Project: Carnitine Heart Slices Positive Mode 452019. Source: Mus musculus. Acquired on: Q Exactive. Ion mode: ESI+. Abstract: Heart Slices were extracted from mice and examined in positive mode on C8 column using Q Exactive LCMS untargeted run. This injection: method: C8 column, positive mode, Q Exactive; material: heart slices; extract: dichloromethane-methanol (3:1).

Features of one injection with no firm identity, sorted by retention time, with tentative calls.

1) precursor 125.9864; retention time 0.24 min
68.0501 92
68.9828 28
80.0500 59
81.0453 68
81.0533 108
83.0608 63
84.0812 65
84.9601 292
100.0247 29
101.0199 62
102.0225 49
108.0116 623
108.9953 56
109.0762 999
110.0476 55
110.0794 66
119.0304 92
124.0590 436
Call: Not annotated.

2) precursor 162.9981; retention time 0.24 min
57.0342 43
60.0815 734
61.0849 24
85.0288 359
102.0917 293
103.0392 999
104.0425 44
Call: Reads as inorganic or metal-containing ion. This scan alone may not settle the call.

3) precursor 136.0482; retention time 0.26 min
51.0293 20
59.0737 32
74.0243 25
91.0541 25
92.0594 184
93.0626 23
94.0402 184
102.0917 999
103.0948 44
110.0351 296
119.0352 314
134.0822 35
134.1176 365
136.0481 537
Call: Neutral losses: CO2 to 92.0594. By mass alone: 94.0402 C4H4N3+.

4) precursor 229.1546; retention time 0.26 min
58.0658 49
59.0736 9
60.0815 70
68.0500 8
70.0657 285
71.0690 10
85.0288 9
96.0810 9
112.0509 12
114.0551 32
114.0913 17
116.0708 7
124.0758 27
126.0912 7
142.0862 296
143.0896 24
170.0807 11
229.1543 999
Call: [M]+ of C11H21N2O3; best candidate, uncertain: Tmap, CC(C(=O)N1CCCC1C(=O)[O-])[N+](C)(C)C. Likely class: Carboxylic acids and derivatives.
Ranked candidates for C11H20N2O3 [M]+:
  70% Tmap, CC(C(=O)N1CCCC1C(=O)[O-])[N+](C)(C)C
  30% not listed
Peak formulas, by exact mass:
  58.0658: C3H8N+
  60.0815: C3H10N+
  70.0657: C4H8N+
  114.0551: C5H8NO2+
  114.0913: C6H12NO+
  124.0758: C7H10NO+
  142.0862: C7H12NO2+
  229.1543: precursor

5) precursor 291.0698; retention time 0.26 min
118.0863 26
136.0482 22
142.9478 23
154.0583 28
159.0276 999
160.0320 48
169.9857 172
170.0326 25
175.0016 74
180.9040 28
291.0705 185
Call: [M+Na]+ of C10H12N4O5, probably Inosine, O=c1nc[nH]c2c1ncn2C1OC(CO)C(O)C1O. Likely class: Purine nucleosides.
Ranked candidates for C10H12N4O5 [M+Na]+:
  74% Inosine, O=c1nc[nH]c2c1ncn2C1OC(CO)C(O)C1O
  4% Allopurinol riboside, OCC1OC(n2ncc3c(O)ncnc32)C(O)C1O
  22% not listed
Peak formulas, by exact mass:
  159.0276: C5H4N4NaO+
  175.0016: C7H4NaO4+
  291.0705: precursor

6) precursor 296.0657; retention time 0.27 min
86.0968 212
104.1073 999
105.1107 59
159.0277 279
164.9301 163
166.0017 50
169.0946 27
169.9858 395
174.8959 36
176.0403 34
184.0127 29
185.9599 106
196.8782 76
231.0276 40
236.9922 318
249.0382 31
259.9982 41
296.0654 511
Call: [M+K]+ of C8H20NO6P; best candidate, uncertain: Glycero-3-phosphocholine, C[N+](C)(C)CCOP(=O)([O-])OCC(O)CO. Another ion of the same compound would help confirm this.
Peak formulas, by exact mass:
  86.0968: C5H12N+
  104.1073: C5H14NO+
  236.9922: C5H11KO6P+
  296.0654: precursor

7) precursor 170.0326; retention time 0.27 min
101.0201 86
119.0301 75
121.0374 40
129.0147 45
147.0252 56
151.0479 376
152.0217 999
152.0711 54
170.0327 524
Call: [M+K]+ of C4H9N3O2; best candidate, uncertain: Creatine, CN(CC(=O)O)C(=N)N. Another ion of the same compound would help confirm this.
Peak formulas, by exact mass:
  152.0217: C4H7KN3O+
  170.0327: precursor

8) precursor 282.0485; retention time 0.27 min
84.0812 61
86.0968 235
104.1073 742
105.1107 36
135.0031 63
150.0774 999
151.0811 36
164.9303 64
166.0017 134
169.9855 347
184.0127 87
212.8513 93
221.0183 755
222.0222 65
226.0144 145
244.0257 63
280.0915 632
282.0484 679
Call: Unknown.

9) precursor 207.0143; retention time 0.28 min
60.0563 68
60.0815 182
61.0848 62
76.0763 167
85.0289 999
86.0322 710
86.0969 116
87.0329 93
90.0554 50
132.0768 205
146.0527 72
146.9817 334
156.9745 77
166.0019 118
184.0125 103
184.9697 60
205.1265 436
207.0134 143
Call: Not annotated.

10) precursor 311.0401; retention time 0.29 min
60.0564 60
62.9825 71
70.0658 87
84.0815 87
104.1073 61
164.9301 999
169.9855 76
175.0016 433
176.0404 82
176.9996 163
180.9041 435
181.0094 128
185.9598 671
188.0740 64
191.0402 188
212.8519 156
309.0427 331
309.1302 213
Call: By mass alone: 104.1073 C5H14NO+, 84.0815 C5H10N+, 70.0658 C4H8N+.

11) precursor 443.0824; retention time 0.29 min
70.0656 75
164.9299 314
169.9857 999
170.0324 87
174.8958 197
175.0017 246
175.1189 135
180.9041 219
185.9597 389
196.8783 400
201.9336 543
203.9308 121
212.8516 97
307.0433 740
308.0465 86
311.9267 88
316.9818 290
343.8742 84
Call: Reads as inorganic or metal-containing ion.

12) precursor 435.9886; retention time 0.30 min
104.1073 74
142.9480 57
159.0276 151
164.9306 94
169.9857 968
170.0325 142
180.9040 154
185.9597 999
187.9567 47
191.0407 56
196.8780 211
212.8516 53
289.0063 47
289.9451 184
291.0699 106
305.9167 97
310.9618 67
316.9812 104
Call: Reads as inorganic or metal-containing ion.

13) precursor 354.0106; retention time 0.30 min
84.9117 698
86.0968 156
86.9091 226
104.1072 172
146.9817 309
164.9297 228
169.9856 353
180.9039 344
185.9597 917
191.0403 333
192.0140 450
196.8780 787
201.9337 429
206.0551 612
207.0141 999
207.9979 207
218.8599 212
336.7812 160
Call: Reads as inorganic or metal-containing ion.

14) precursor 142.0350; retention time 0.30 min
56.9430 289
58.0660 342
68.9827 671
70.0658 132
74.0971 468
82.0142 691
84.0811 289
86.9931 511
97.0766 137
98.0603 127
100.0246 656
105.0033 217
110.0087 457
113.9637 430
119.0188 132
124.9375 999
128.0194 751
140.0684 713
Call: Reads as inorganic or metal-containing ion. This scan alone may not settle the call.

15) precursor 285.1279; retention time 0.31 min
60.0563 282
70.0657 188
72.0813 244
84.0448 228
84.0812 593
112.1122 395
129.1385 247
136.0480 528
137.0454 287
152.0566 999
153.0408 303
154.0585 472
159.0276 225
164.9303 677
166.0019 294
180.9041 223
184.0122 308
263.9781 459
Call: By mass alone: 129.1385 C7H17N2+, 112.1122 C7H14N+, 84.0812 C5H10N+, 84.0448 C4H6NO+, 72.0813 C4H10N+, 70.0657 C4H8N+. Commonly read as 84.0812 (lysine or pipecolate immonium), 84.0448 (glutamate or glutamine fragment), 70.0657 (proline immonium), though other structures fit.
